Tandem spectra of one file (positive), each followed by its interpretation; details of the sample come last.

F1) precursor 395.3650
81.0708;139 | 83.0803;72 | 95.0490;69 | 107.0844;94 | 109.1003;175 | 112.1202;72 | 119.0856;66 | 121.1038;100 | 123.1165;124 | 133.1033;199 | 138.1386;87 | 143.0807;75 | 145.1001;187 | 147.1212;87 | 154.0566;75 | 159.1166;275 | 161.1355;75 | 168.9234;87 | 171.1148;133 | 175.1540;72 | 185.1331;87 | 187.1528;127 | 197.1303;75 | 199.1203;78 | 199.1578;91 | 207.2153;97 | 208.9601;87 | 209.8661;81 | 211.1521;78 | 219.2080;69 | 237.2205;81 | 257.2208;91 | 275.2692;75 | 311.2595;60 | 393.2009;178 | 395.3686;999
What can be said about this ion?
Ion formula probably C29H47+. This scan alone may not settle the call. RT = 485 s

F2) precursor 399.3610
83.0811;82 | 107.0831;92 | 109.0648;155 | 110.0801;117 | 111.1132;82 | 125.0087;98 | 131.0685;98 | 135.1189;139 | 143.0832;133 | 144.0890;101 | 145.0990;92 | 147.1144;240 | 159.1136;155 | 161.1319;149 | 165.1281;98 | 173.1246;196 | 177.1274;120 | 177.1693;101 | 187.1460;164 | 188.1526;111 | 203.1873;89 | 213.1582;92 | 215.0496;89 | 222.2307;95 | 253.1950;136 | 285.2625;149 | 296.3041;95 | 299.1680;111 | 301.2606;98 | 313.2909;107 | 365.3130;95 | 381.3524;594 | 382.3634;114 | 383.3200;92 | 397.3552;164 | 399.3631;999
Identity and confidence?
Ion formula probably C28H47O+. RT = 485 s

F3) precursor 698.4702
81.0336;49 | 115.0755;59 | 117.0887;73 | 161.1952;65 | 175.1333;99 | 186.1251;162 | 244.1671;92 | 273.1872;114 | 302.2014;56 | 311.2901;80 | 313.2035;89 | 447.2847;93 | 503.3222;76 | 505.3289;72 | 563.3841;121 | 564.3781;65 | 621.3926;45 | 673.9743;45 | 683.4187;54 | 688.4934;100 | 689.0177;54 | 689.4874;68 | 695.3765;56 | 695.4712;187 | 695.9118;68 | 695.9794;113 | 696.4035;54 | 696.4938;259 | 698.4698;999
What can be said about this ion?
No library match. Formula: undetermined. By mass alone: 115.0755 C6H11O2+, 81.0336 C5H5O+. RT = 485 s

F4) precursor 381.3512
81.0695;70 [C6H9+] | 83.0855;37 [C6H11+] | 85.1012;24 [C6H13+] | 95.0857;42 [C7H11+] | 97.1012;36 [C7H13+] | 105.0691;16 [C8H9+] | 107.0871;22 | 109.1016;39 [C8H13+] | 111.1145;20 | 117.0692;35 [C9H9+] | 119.0869;40 | 121.0998;23 | 123.1175;28 [C9H15+] | 125.1308;19 | 131.0854;39 [C10H11+] | 133.1019;119 [C10H13+] | 145.1011;130 [C11H13+] | 147.1170;73 [C11H15+] | 149.1338;19 | 151.1481;22 [C11H19+] | 157.0990;26 | 159.1168;182 [C12H15+] | 161.1291;21 | 165.1648;16 | 173.1304;37 | 185.1302;15 | 187.1459;29 | 199.1468;34 [C15H19+] | 213.1631;30 [C16H21+] | 241.1948;45 [C18H25+] | 255.2090;20 [C19H27+] | 261.2608;39 | 275.2748;15 | 285.2525;16 | 313.2850;15 | 381.3520;999 [C28H45+ precursor]
Best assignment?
C28H45+; most likely C28H48O2 as [M+H-2H2O]+. No structure assigned. Class: Steroids and steroid derivatives. RT = 486 s.
Possible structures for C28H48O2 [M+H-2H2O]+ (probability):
CC(C)C(C)CCC(C)C1CCC2C3C(O)C=C4CC(O)CCC4(C)C3CCC12C, p=0.10
something else, p=0.90

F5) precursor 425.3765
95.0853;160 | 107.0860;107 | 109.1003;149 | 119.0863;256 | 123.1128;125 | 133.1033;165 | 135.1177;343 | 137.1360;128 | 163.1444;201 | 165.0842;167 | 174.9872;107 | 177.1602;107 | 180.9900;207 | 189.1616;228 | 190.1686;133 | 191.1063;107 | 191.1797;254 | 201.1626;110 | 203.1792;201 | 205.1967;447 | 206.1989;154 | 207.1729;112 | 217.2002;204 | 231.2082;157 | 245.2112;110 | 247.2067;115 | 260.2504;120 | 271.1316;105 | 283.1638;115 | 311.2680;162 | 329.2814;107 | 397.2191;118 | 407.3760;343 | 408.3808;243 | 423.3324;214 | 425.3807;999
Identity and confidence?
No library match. Formula: undetermined. By mass alone: 109.1003 C8H13+, 107.0860 C8H11+, 95.0853 C7H11+. RT = 488 s

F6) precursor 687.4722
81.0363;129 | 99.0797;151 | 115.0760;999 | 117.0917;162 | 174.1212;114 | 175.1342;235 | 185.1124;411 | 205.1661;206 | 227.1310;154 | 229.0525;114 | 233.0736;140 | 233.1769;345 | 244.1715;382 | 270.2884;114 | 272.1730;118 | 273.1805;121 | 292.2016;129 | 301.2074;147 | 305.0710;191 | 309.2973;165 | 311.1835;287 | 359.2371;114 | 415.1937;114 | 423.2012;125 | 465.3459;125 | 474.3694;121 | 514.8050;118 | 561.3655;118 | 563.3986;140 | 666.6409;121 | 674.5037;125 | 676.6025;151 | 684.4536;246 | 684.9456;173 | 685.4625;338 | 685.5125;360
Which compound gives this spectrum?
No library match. Formula: undetermined. By mass alone: 117.0917 C6H13O2+, 115.0760 C6H11O2+. RT = 488 s

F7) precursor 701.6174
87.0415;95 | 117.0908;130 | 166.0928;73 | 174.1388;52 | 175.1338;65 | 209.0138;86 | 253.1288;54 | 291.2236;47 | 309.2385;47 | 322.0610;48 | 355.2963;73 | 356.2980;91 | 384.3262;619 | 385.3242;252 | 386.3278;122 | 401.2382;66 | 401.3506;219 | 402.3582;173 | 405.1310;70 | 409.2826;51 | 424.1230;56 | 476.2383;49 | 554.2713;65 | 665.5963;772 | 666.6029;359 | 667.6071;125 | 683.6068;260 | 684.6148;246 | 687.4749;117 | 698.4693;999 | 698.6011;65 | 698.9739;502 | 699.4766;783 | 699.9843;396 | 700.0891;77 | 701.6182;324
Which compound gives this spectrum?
Ion formula probably C44H81N2O4+. RT = 489 s

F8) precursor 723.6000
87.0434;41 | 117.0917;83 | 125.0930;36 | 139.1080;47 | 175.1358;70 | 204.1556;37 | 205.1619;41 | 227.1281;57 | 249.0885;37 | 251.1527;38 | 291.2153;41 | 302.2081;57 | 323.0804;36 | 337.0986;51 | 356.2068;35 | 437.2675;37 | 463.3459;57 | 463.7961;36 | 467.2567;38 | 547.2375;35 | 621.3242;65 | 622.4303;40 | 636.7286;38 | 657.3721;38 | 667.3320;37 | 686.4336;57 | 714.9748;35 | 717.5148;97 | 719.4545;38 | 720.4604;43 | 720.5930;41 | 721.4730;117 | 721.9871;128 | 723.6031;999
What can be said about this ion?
Ion formula probably C44H80N2NaO4+. This ion alone may not settle the call. RT = 489 s

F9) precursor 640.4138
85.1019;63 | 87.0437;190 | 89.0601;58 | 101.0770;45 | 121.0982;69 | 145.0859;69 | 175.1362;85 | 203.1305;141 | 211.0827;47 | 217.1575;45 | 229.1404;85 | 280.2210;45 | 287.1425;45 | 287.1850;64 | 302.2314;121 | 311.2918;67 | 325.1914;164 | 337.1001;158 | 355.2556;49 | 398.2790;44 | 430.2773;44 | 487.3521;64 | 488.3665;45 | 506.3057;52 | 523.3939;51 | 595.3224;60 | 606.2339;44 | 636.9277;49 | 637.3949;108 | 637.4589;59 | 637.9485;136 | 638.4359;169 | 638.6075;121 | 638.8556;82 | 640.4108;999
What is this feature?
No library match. Formula: undetermined. By mass alone: 145.0859 C7H13O3+, 89.0601 C4H9O2+, 87.0437 C4H7O2+, 85.1019 C6H13+. RT = 489 s

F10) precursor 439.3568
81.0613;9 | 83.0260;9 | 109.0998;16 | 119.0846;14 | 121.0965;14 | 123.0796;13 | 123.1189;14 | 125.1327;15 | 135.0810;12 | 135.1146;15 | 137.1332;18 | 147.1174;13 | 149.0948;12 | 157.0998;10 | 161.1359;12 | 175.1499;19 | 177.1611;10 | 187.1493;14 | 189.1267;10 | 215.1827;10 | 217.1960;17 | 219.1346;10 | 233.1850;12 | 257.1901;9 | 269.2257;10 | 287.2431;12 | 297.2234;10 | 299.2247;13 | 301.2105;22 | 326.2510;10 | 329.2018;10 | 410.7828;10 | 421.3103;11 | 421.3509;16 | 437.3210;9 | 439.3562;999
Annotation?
Ion formula probably C30H47O2+. RT = 492 s

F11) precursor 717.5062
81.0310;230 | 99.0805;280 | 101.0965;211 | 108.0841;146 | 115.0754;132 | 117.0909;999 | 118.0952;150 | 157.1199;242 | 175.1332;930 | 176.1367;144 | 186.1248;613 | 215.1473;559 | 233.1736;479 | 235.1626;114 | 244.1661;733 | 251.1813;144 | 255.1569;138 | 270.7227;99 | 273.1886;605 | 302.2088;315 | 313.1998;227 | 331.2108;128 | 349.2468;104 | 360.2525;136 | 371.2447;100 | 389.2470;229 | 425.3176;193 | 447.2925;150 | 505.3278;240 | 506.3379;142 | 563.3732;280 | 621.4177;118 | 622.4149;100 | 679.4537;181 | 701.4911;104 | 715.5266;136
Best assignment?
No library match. Formula: undetermined. By mass alone: 115.0754 C6H11O2+, 101.0965 C6H13O+, 99.0805 C6H11O+. RT = 492 s

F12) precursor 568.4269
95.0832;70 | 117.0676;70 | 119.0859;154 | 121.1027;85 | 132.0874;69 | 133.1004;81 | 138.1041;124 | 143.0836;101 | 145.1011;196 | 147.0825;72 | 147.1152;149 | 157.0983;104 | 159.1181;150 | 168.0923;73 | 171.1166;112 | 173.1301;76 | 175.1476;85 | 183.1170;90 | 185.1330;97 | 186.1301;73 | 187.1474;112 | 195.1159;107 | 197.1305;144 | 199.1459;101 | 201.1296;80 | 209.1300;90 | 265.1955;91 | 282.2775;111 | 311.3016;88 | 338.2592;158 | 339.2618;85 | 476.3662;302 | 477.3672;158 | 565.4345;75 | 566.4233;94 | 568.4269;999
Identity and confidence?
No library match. Formula: undetermined. By mass alone: 171.1166 C13H15+, 145.1011 C11H13+, 133.1004 C10H13+, 119.0859 C9H11+. RT = 493 s

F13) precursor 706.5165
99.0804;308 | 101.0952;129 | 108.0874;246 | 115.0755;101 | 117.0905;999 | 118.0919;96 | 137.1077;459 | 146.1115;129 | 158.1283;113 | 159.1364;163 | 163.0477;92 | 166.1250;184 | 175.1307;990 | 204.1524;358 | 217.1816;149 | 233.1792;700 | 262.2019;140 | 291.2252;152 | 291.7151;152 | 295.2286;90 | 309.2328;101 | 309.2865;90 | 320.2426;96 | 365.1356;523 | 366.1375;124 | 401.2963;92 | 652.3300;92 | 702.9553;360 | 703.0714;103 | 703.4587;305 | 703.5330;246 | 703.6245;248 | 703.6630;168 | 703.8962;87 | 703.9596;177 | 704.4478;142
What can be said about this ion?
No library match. Formula: undetermined. By mass alone: 158.1283 C7H16N3O+, 137.1077 C8H13N2+, 115.0755 C6H11O2+, 99.0804 C6H11O+. RT = 494 s

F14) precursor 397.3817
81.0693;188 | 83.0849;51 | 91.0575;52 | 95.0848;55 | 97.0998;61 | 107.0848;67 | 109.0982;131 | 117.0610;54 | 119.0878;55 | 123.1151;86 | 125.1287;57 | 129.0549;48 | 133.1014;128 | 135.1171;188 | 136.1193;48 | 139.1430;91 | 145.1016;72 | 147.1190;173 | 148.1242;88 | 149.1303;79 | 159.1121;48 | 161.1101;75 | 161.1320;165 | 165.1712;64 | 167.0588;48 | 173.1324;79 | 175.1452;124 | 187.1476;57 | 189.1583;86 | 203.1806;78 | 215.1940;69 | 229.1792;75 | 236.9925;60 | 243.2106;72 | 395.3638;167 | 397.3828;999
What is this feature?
The ion is C29H49+. This scan alone may not settle the call. RT = 496 s

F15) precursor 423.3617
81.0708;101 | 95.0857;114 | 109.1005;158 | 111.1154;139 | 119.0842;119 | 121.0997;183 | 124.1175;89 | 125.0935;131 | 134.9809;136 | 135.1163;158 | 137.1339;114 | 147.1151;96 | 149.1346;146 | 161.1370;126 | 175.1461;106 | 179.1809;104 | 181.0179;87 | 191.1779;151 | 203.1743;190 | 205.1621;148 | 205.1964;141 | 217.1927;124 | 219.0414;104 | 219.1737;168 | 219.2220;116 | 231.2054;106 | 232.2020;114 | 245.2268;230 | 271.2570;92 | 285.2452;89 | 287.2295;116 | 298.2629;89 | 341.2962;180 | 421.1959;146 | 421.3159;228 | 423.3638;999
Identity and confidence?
Ion formula probably C30H47O+. RT = 496 s

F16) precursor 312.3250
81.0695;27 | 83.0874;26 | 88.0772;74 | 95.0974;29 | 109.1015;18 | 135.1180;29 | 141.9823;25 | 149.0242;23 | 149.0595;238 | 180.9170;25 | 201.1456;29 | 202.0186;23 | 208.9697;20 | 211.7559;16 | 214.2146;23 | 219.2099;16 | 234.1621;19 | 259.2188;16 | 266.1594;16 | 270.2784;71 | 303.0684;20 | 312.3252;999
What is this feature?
Ion formula probably C20H42NO+. This scan alone may not settle the call. RT = 497 s

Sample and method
Organism: Homo sapiens
Instrument: maXis
Preparation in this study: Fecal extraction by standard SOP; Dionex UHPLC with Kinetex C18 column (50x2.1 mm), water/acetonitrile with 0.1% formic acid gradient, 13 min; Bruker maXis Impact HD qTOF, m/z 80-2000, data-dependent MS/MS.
Material: feces
Title: Danone fermentation study
Tags: fecal, fermentation, fermented foods
